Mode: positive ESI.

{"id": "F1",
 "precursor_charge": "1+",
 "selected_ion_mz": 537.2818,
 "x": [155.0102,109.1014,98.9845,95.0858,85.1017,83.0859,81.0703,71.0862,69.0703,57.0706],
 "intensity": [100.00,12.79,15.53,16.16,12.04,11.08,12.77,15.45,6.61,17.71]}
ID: Small ions: 109.1014 C8H13+, 95.0858 C7H11+, 85.1017 C6H13+, 83.0859 C6H11+, 81.0703 C6H9+, 69.0703 C5H9+. Ranked ion formulas (unconfirmed): C25H46O10P+ (80% of fragment height); C30H42NaO7+ (80% of fragment height). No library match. RT 28.0 min.

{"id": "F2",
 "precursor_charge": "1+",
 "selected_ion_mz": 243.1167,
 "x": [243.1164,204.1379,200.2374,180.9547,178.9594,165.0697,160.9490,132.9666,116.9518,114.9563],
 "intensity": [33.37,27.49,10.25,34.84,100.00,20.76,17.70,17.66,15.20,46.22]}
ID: Ion formula C19H15+; adduct and structure open. A better scan would help confirm this. Some main peaks are unassigned, so the spectrum may be mixed. RT 28.0 min.

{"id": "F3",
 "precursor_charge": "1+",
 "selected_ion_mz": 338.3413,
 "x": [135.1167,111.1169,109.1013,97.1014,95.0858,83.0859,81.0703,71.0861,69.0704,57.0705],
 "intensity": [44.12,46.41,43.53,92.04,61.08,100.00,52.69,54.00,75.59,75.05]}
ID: Probably FA 22:1 amide, C22H43NO, as [M+H]+. RT 27.6 min.
Peaks: 57.0705 C4H9+ | 69.0704 C5H9+ | 71.0861 C5H11+ | 81.0703 C6H9+ | 83.0859 C6H11+ | 95.0858 C7H11+ | 97.1014 C7H13+ | 109.1013 C8H13+ | 111.1169 C8H15+ | 135.1167 C10H15+

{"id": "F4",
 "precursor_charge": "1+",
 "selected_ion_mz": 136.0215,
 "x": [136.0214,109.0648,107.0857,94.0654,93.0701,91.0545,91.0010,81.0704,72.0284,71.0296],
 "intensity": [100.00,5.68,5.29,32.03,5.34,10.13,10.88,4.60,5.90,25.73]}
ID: Best ion formula, uncertain: C7H6NS+. The call may need more than this one scan. RT 27.8 min.

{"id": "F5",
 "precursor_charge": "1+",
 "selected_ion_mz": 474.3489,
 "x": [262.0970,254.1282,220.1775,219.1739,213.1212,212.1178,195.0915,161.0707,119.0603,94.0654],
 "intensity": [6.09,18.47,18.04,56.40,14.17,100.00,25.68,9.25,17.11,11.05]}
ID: Small ions: 161.0707 C9H9N2O+, 119.0603 C7H7N2+, 94.0654 C6H8N+. Formula: undetermined. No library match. RT 27.9 min.

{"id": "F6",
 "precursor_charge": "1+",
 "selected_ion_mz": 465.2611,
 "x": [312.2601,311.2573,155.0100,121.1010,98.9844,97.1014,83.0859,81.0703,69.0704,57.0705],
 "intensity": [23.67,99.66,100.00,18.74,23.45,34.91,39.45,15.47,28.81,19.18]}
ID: Tentatively the lipid LPG 16:1 (C22H43O9P, [M+H-H2O]+). RT 28.1 min.
Peaks: 57.0705 C4H9+ | 69.0704 C5H9+ | 81.0703 C6H9+ | 83.0859 C6H11+ | 97.1014 C7H13+ | 98.9844 H4O4P+ | 121.1010 C9H13+ | 155.0100 C3H8O5P+

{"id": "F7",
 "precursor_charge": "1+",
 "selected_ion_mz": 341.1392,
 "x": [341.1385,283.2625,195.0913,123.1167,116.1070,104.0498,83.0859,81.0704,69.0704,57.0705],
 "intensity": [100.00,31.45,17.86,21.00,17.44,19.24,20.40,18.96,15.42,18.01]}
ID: Small ions: 123.1167 C9H15+, 116.1070 C6H14NO+, 104.0498 C7H6N+, 83.0859 C6H11+, 81.0704 C6H9+, 69.0704 C5H9+. Formula: undetermined. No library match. RT 27.8 min.

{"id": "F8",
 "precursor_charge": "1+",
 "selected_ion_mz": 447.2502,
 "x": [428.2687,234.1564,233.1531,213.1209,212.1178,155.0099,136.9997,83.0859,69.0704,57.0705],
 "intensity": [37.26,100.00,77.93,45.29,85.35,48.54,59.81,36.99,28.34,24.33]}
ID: Small ions: 83.0859 C6H11+, 69.0704 C5H9+. Formula: undetermined. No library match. RT 27.9 min.

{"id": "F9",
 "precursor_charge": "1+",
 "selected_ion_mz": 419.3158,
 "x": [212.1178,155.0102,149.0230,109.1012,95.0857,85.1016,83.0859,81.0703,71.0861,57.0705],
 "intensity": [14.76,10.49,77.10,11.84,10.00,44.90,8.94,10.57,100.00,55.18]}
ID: Tentatively Diisononyl phthalate, CC(C)CCCCCCOC(=O)c1ccccc1C(=O)OCCCCCCC(C)C or a related isomer (C26H42O4, [M+H]+). Likely class: Benzene and substituted derivatives. RT 28.0 min.
Possible structures for C26H42O4 [M+H]+ (probability): Diisononyl phthalate, CC(C)CCCCCCOC(=O)c1ccccc1C(=O)OCCCCCCC(C)C, p=0.60 | Bis(3,5,5-trimethylhexyl) phthalate, CC(CCOC(=O)c1ccccc1C(=O)OCCC(C)CC(C)(C)C)CC(C)(C)C, p=0.04 | other, p=0.36
Peaks: 57.0705 C4H9+ | 71.0861 C5H11+ | 81.0703 C6H9+ | 83.0859 C6H11+ | 85.1016 C6H13+ | 95.0857 C7H11+ | 109.1012 C8H13+ | 149.0230 C8H5O3+

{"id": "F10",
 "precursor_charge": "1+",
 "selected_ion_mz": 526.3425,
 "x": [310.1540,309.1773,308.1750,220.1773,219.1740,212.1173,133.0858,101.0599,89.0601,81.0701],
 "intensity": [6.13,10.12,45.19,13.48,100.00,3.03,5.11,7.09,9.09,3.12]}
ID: Small ions: 133.0858 C6H13O3+, 101.0599 C5H9O2+, 89.0601 C4H9O2+. Formula: undetermined. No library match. RT 28.0 min.

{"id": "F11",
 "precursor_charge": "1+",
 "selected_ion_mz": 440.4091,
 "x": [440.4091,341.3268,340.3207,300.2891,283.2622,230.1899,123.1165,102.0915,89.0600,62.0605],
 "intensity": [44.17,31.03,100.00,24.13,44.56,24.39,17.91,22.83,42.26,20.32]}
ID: Ion C27H54NO3+, likely [M+H]+ of C27H53NO3; structure open. RT 27.9 min.
Possible structures for C27H53NO3 [M+H]+ (probability): CCCCCCCCCCCCCCCC(=O)OCCN1C(C)(C)CC(O)CC1(C)C (in silico), p=0.13 | other, p=0.87
Peaks: 62.0605 C2H8NO+ | 102.0915 C5H12NO+ | 123.1165 C9H15+ | 230.1899 C16H24N+ | 300.2891 C18H38NO2+ | 340.3207 C21H42NO2+ | 440.4091 C27H54NO3+ precursor

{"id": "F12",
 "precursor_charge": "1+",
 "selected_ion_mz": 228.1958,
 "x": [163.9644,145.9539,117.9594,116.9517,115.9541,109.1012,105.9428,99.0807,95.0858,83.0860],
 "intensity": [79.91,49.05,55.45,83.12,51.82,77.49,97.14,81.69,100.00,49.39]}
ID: Best ion formula, uncertain: C13H26NO2+. RT 27.9 min.

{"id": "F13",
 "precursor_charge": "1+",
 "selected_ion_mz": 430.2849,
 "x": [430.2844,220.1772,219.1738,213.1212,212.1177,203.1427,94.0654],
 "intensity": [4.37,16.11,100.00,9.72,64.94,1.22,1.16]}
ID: Best ion formula, uncertain: C28H36N3O+. RT 27.8 min.
Possible structures for C28H35N3O [M+H]+ (probability): CC(C)(C)c1cc(CNC(=Nc2ccccc2)Nc2ccccc2)cc(C(C)(C)C)c1O (in silico), p=0.13 | other, p=0.87
Peaks: 212.1177 C13H14N3+ | 219.1738 C15H23O+ | 430.2844 C28H36N3O+ precursor

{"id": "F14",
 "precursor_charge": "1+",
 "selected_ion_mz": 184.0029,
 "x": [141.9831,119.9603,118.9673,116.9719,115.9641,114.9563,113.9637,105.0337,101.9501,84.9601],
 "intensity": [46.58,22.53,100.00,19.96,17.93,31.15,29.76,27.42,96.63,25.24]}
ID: Reads as inorganic or metal-containing ion. RT 28.0 min.

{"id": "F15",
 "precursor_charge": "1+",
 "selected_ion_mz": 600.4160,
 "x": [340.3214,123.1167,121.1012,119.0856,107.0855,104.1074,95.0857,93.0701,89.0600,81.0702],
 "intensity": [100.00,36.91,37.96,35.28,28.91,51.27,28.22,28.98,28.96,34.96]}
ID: Small ions: 123.1167 C9H15+, 121.1012 C9H13+, 119.0856 C9H11+, 107.0855 C8H11+, 104.1074 C5H14NO+, 95.0857 C7H11+, 93.0701 C7H9+, 89.0600 C4H9O2+, 81.0702 C6H9+. Formula: undetermined. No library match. RT 27.7 min.

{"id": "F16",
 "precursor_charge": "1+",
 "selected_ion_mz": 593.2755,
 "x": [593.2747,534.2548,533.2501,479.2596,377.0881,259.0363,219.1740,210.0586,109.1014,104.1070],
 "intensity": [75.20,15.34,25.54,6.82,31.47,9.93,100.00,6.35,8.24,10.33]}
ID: Small ions: 109.1014 C8H13+, 104.1070 C5H14NO+. Formula: undetermined. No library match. RT 27.7 min.

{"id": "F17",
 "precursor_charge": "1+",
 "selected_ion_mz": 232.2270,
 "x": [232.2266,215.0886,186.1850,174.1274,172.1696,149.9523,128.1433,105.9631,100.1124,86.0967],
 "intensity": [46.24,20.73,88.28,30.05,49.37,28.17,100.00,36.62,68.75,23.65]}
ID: Best ion formula, uncertain: C13H30NO2+. RT 28.1 min.
Peaks: 86.0967 C5H12N+ | 100.1124 C6H14N+ | 128.1433 C8H18N+ | 172.1696 C10H22NO+ | 186.1850 C11H24NO+ | 232.2266 C13H30NO2+ precursor

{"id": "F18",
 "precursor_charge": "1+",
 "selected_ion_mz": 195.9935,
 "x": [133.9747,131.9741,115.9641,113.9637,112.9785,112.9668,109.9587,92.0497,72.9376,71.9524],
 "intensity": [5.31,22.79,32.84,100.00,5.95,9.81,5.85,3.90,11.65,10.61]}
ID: Reads as inorganic or metal-containing ion. RT 28.0 min.

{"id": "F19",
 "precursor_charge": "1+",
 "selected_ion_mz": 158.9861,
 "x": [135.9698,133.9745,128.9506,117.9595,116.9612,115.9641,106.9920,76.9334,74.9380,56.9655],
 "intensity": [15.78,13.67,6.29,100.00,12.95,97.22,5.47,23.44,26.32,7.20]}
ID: Reads as inorganic or metal-containing ion. RT 27.8 min.

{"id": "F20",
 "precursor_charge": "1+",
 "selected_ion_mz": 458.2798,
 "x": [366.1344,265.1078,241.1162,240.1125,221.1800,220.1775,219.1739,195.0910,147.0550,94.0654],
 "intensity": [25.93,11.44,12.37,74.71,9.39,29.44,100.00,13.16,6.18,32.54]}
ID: Small ions: 147.0550 C8H7N2O+, 94.0654 C6H8N+. Formula: undetermined. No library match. RT 27.9 min.

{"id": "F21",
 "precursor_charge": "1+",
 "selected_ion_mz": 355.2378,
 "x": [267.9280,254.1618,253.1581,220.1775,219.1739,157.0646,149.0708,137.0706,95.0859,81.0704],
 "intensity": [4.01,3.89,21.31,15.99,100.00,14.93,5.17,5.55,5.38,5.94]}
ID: Best ion formula, uncertain: C22H31N2O2+. The call may need more than this one scan. RT 27.9 min.
Possible structures for C22H30N2O2 [M+H]+ (probability): 1-[(3,5-ditert-butyl-4-hydroxyphenyl)methyl]-3-phenylurea, CC(C)(C)c1cc(CNC(=O)Nc2ccccc2)cc(C(C)(C)C)c1O, p=0.20 | other, p=0.80
Peaks: 81.0704 C6H9+ | 95.0859 C7H11+ | 137.0706 C7H9N2O+ | 149.0708 C8H9N2O+ | 157.0646 C11H9O+ | 219.1739 C15H23O+ | 253.1581 C18H21O+

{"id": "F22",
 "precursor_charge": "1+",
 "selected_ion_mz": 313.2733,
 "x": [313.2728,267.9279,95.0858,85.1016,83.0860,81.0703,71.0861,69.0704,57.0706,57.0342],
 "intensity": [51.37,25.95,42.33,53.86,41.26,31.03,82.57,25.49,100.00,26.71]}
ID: Probably MG 16:0, C19H38O4, as [M+H-H2O]+. RT 28.1 min.
Peaks: 57.0342 C3H5O+ | 57.0706 C4H9+ | 69.0704 C5H9+ | 71.0861 C5H11+ | 81.0703 C6H9+ | 83.0860 C6H11+ | 85.1016 C6H13+ | 95.0858 C7H11+ | 313.2728 C19H37O3+ precursor

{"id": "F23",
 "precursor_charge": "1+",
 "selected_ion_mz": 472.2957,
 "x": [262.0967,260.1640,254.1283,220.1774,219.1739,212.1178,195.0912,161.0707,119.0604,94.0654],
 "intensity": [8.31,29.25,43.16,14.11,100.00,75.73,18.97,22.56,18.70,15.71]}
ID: Ion C30H38N3O2+, likely [M+H]+ of C30H37N3O2; structure open. Likely class: Benzene and substituted derivatives. RT 27.9 min.
Possible structures for C30H37N3O2 [M+H]+ (probability): CC(C)(C)c1cc(CCC(=O)NC(=Nc2ccccc2)Nc2ccccc2)cc(C(C)(C)C)c1O (in silico), p=0.19 | other, p=0.81
Peaks: 94.0654 C6H8N+ | 119.0604 C7H7N2+ | 161.0707 C9H9N2O+ | 195.0912 C13H11N2+ | 212.1178 C13H14N3+ | 219.1739 C15H23O+ | 254.1283 C15H16N3O+ | 260.1640 C16H22NO2+

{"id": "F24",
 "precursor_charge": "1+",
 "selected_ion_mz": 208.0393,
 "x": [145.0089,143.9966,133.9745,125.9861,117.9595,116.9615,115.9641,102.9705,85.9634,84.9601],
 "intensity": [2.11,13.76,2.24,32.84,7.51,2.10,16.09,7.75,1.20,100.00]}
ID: Reads as calcium adduct ion (CaC7H10N3O2+). RT 27.9 min.

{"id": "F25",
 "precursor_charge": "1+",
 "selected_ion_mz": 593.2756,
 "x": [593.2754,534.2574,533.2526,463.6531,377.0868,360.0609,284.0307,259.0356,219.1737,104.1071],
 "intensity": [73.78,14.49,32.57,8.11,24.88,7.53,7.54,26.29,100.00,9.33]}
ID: Small ions: 104.1071 C5H14NO+. Formula: undetermined. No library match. RT 28.0 min.

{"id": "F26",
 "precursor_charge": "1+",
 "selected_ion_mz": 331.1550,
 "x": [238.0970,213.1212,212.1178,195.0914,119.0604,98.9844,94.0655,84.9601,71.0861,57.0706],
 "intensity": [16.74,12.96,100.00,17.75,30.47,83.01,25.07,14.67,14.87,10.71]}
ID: Best ion formula, uncertain: C20H19N4O+. Likely class: Benzene and substituted derivatives. RT 27.9 min.
Possible structures for C20H18N4O [M+H]+ (probability): 1-(N,N'-diphenylcarbamimidoyl)-3-phenylurea, O=C(NC(=Nc1ccccc1)Nc1ccccc1)Nc1ccccc1, p=0.34 | other, p=0.66
Peaks: 57.0706 C4H9+ | 71.0861 C5H11+ | 94.0655 C6H8N+ | 119.0604 C7H7N2+ | 195.0914 C13H11N2+ | 212.1178 C13H14N3+ | 238.0970 C14H12N3O+

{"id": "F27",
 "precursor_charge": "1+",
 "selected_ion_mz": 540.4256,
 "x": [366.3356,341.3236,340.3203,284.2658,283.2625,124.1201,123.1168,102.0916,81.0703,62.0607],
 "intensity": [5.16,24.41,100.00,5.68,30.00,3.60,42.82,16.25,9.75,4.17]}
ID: Ion C31H58NO6+, likely [M+H]+ of C31H57NO6; structure open. RT 28.0 min.

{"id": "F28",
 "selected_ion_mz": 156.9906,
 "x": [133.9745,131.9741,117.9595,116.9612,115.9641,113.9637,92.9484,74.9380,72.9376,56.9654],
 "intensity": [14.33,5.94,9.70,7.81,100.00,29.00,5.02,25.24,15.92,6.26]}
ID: Reads as inorganic or metal-containing ion. RT 27.8 min.

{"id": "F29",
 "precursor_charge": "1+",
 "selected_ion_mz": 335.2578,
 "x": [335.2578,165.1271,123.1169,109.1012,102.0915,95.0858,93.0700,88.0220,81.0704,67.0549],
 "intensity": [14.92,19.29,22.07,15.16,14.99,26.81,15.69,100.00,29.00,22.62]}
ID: Ion formula C21H35O3+; adduct and structure open. RT 27.9 min.
Peaks: 67.0549 C5H7+ | 81.0704 C6H9+ | 93.0700 C7H9+ | 95.0858 C7H11+ | 109.1012 C8H13+ | 123.1169 C9H15+ | 165.1271 C11H17O+ | 335.2578 C21H35O3+ precursor

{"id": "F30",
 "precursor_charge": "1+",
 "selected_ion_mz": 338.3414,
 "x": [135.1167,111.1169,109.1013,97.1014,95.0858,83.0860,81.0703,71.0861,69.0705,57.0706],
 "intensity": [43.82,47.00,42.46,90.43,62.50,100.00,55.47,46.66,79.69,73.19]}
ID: Probably FA 22:1 amide, C22H43NO, as [M+H]+. RT 28.0 min.
Peaks: 57.0706 C4H9+ | 69.0705 C5H9+ | 71.0861 C5H11+ | 81.0703 C6H9+ | 83.0860 C6H11+ | 95.0858 C7H11+ | 97.1014 C7H13+ | 109.1013 C8H13+ | 111.1169 C8H15+ | 135.1167 C10H15+

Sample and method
Sample origin: Nelumbo nucifera
Instrument: Q Exactive
Study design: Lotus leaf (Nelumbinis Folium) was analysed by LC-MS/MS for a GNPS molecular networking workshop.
Material: leaf
Method: Q Exactive
Title: Workshop molecular network
